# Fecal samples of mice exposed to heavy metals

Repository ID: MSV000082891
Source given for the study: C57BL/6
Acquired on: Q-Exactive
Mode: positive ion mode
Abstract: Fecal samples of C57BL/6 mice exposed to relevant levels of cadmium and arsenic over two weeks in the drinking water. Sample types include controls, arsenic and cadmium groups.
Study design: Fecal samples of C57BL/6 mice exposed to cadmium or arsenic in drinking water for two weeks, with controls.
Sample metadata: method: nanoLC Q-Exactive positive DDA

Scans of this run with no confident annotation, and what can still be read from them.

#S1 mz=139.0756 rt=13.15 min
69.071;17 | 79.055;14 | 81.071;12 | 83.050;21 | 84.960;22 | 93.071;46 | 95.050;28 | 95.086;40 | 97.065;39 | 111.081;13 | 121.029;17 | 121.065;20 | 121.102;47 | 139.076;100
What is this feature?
Ion formula C8H11O2+; adduct and structure open. Estimated probability 1.00.
Peak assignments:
- 69.071 C5H9+ (loss of C3H2O2)
- 79.055 C6H7+ (loss of C2H4O2)
- 81.071 C6H9+ (loss of C2H2O2)
- 83.050 C5H7O+ (loss of C3H4O)
- 93.071 C7H9+ (loss of CH2O2)
- 95.050 C6H7O+ (loss of C2H4O)
- 95.086 C7H11+ (loss of CO2)
- 97.065 C6H9O+ (loss of C2H2O)
- 111.081 C7H11O+ (loss of CO)
- 121.065 C8H9O+ (loss of H2O)
- 139.076 C8H11O2+ precursor

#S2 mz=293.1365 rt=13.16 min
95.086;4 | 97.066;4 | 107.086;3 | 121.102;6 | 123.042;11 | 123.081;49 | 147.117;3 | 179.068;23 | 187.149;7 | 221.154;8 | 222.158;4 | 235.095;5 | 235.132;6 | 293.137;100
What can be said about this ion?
Ion formula probably C14H22NaO5+. Estimated probability 0.64.
Peak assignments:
- 95.086 C7H11+
- 97.066 C6H9O+
- 107.086 C8H11+
- 121.102 C9H13+
- 123.042 C5H8NaO2+
- 123.081 C8H11O+
- 147.117 C11H15+
- 179.068 C8H12NaO3+
- 235.095 C11H16NaO4+ (loss of C3H6O)
- 235.132 C12H20NaO3+ (loss of C2H2O2)
- 293.137 C14H22NaO5+ precursor

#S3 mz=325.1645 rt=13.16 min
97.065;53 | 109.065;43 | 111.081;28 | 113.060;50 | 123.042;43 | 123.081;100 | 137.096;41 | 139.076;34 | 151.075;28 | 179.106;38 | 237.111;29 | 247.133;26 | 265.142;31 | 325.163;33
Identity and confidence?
Ion formula probably C15H26NaO6+. This ion alone may not settle the call. Estimated probability 0.75.
Peak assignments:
- 97.065 C6H9O+
- 109.065 C7H9O+
- 111.081 C7H11O+
- 113.060 C6H9O2+
- 123.042 C5H8NaO2+
- 123.081 C8H11O+
- 137.096 C9H13O+
- 139.076 C8H11O2+
- 151.075 C9H11O2+
- 237.111 C11H18NaO4+ (loss of C4H8O2)
- 247.133 C15H19O3+ (loss of H7NaO3)
- 265.142 C13H22NaO4+ (loss of C2H4O2)
- 325.163 C15H26NaO6+ precursor

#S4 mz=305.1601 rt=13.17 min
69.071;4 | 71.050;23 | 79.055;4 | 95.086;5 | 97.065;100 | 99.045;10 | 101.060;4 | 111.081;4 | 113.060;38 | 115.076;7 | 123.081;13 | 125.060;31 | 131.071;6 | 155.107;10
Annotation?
Ion formula probably C14H25O7+. Estimated probability 0.63.
Peak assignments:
- 71.050 C4H7O+
- 95.086 C7H11+
- 97.065 C6H9O+
- 99.045 C5H7O2+
- 113.060 C6H9O2+
- 115.076 C6H11O2+
- 123.081 C8H11O+
- 125.060 C7H9O2+
- 131.071 C6H11O3+
- 155.107 C9H15O2+

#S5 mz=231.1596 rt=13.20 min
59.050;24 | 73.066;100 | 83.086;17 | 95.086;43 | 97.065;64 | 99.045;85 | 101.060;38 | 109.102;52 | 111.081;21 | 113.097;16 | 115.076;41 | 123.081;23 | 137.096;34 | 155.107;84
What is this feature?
C12H23O4+; most likely C12H22O4 as [M+H]+. No structure assigned. Estimated probability 0.89.
Peak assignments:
- 59.050 C3H7O+
- 73.066 C4H9O+
- 83.086 C6H11+
- 95.086 C7H11+
- 97.065 C6H9O+
- 99.045 C5H7O2+
- 101.060 C5H9O2+
- 109.102 C8H13+
- 111.081 C7H11O+
- 113.097 C7H13O+
- 115.076 C6H11O2+
- 123.081 C8H11O+
- 137.096 C9H13O+ (loss of C3H10O3)
- 155.107 C9H15O2+ (loss of C3H8O2)

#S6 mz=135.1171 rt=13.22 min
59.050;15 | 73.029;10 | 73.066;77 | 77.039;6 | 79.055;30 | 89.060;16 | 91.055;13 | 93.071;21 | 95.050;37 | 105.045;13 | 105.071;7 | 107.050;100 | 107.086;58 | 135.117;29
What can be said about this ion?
Ion formula C10H15+; adduct and structure open. May be an in-source fragment.

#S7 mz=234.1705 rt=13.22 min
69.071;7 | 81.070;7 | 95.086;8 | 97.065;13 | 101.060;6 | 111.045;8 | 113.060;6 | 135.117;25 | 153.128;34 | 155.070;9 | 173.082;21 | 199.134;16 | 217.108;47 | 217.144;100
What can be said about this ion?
[M+NH4]+ of C11H20O4; best candidate, uncertain: Undecanedioic acid, O=C(O)CCCCCCCCCC(=O)O. Estimated probability 0.63.
Ranked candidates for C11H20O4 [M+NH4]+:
- Undecanedioic acid, O=C(O)CCCCCCCCCC(=O)O: 63%
- not listed: 37%
Peak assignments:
- 69.071 C5H9+
- 81.070 C6H9+
- 95.086 C7H11+
- 97.065 C6H9O+
- 101.060 C5H9O2+
- 111.045 C6H7O2+
- 113.060 C6H9O2+
- 135.117 C10H15+ (loss of CH9NO4)
- 153.128 C10H17O+ (loss of CH7NO3)
- 199.134 C11H19O3+ (loss of H2O + NH3)
- 217.144 C11H21O4+ (loss of NH3)

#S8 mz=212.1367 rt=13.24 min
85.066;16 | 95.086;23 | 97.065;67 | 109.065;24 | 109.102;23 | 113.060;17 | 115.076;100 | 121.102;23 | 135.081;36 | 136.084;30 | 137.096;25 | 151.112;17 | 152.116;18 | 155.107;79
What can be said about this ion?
C12H19O3+; most likely C12H18O3 as [M+H]+. No structure assigned. The selected precursor is its M+1 isotope peak. Estimated probability 0.79.
